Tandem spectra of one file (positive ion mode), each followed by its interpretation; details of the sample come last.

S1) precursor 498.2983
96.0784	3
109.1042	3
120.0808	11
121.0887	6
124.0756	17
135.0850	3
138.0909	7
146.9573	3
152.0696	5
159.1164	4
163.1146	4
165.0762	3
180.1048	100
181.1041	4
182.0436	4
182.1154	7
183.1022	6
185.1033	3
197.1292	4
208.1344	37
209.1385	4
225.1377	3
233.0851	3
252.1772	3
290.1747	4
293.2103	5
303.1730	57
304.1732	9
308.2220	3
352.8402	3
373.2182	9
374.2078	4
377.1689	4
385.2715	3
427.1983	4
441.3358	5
Ion formula probably C28H40N3O5+. Estimated probability 0.53. Eluted at 4.5 min.
Peaks: 374.2078 C20H28N3O4+ loss of C8H12O | 373.2182 C26H29O2+ loss of C2H11N3O3 | 303.1730 C20H21N3+• | 208.1344 C12H18NO2+ | 197.1292 C10H17N2O2+ | 183.1022 C10H15O3+ | 138.0909 C8H12NO+ | 124.0756 C7H10NO+ | 120.0808 C8H10N+

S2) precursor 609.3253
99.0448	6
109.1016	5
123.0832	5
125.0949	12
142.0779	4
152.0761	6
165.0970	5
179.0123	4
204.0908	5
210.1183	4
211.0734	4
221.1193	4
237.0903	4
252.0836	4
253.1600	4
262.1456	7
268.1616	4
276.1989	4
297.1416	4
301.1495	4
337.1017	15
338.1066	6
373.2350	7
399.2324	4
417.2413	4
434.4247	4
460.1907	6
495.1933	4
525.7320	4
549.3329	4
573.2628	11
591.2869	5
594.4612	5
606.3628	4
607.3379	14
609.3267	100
Ion formula probably C30H50NaO11+. Another ion of the same compound would help confirm this. Eluted at 4.9 min.

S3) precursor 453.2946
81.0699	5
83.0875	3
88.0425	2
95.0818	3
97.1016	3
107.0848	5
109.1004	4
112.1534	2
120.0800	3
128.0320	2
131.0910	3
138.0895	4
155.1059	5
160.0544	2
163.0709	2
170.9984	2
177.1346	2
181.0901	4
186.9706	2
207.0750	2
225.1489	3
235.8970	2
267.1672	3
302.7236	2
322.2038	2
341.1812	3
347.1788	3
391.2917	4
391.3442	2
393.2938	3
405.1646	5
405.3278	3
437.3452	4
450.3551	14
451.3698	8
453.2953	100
Ion formula probably C22H42N2NaO6+. Another ion of the same compound would help confirm this. Eluted at 5.2 min.

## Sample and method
Sample origin: Homo sapiens
MS platform: maXis
Clinical group: rotavirus vaccine responder
Extract: ethanol extraction
Recent antibiotic use: <1 week
Material: stool
Study: CMI - UVA Fecal Metabolomics 10.11.2018
